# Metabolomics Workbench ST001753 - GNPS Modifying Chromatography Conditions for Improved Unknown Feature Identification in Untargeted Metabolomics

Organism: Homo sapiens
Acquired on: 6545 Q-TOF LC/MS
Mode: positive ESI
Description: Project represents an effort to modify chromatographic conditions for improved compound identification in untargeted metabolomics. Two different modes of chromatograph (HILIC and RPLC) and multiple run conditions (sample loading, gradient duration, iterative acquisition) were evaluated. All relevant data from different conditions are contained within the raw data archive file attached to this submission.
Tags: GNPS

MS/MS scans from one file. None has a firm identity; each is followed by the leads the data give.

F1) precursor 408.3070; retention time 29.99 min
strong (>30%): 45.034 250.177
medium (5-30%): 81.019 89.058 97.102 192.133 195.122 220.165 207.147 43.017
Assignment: Low-mass fragments fit 97.102 C7H13+, 89.058 C4H9O2+, 45.034 C2H5O+, 43.017 C2H3O+. Often a marker: 89.058 (polyethylene glycol unit); isomers are possible. No formula scored well. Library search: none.

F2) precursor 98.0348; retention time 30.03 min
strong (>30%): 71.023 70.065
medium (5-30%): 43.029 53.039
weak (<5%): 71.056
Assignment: Ion C3H4N3O+, likely [M+H]+ of C3H3N3O; structure open.
Peak formulas, by exact mass: 71.023 C2H3N2O+

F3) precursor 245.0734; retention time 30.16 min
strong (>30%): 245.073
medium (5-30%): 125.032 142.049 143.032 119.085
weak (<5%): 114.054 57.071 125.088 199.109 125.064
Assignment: Tentative formulas, best first: C7H14N2NaO6+ (83% of fragment height); C9H13N2O6+ (83% of fragment height). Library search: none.

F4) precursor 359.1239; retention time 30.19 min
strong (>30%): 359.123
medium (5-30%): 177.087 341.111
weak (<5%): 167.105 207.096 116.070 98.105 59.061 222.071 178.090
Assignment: Low-mass fragments fit 116.070 C5H10NO2+, 59.061 C2H7N2+. No formula scored well. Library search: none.

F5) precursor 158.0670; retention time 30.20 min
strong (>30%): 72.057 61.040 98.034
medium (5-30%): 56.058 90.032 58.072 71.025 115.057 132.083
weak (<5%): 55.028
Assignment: Ion C4H8N5O2+, likely [M+H]+ of C4H7N5O2; structure open.
Peak formulas, by exact mass: 55.028 C2H3N2+ | 71.025 C2H3N2O+ | 98.034 C3H4N3O+
Candidates for C4H7N5O2 [M+H]+, with the chance of each: 10% NC(=O)NC1N=CNC(=O)N1 (in silico) | 4% NC(=O)NC1NC(=O)N=C1N (in silico) | 3% O=C1NNC2NC(=O)NC2N1 (in silico) | 83% other

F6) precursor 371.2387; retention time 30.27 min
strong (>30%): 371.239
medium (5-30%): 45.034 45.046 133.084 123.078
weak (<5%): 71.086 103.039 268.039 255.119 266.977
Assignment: Low-mass fragments fit 103.039 C4H7O3+, 71.086 C5H11+, 45.034 C2H5O+. No formula scored well. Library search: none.

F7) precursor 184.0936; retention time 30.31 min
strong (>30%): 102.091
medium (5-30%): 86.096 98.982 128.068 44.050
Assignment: Low-mass fragments fit 86.096 C5H12N+, 44.050 C2H6N+. Often a marker: 86.096 (leucine or isoleucine immonium); isomers are possible. No formula scored well. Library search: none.

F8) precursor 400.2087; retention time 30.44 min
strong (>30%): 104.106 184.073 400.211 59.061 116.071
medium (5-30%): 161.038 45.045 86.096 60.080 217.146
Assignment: Tentatively the lipid LPC 8:0;O (C16H34NO8P, [M+H]+).
Peak formulas, by exact mass: 60.080 C3H10N+ | 86.096 C5H12N+ | 104.106 C5H14NO+ | 116.071 C5H10NO2+ | 184.073 C5H15NO4P+ | 400.211 C16H35NO8P+ precursor

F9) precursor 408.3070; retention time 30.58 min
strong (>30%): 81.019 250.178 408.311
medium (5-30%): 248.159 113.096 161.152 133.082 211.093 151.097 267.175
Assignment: Low-mass fragments fit 161.152 C9H21O2+. No formula scored well. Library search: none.

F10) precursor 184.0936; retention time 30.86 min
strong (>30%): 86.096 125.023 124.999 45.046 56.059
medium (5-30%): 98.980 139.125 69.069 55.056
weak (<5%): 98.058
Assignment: Best ion formula, uncertain: C7H15NNaO3+. The call may need more than this one scan. Some main peaks are unassigned, so the spectrum may be mixed.

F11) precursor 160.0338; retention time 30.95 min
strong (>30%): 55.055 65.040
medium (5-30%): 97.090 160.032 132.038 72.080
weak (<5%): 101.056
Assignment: No formula scored well. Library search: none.

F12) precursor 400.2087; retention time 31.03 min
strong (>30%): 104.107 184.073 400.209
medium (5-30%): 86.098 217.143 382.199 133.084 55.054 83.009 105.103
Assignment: Tentatively the lipid LPC 8:0;O (C16H34NO8P, [M+H]+).
Peak formulas, by exact mass: 55.054 C4H7+ | 86.098 C5H12N+ | 104.107 C5H14NO+ | 184.073 C5H15NO4P+ | 217.143 C11H21O4+ | 382.199 C16H33NO7P+ | 400.209 C16H35NO8P+ precursor

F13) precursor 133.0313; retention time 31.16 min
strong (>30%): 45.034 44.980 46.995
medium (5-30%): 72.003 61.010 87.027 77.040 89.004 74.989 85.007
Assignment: Best ion formula, uncertain: C5H9O2S+.
Peak formulas, by exact mass: 44.980 CHS+ | 45.034 C2H5O+ | 46.995 CH3S+ | 61.010 C2H5S+ | 74.989 C2H3OS+ | 87.027 C4H7S+ | 89.004 C3H5OS+
Candidates for C5H8O2S [M+H]+, with the chance of each: 12% 2,4-dimethyl-1,3-oxathiolan-5-one, CC1OC(=O)C(C)S1 | 4% THTC, O=C(O)C1CCCS1 | 84% other

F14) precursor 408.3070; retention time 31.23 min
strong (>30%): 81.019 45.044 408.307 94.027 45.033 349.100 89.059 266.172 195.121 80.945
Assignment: Low-mass fragments fit 89.059 C4H9O2+, 45.033 C2H5O+. Often a marker: 89.059 (polyethylene glycol unit); isomers are possible. No formula scored well. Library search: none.

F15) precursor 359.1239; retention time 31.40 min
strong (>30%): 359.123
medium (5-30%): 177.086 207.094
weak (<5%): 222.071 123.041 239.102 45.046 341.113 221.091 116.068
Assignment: Neutral losses: H2O to 341.113. No formula scored well. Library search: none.
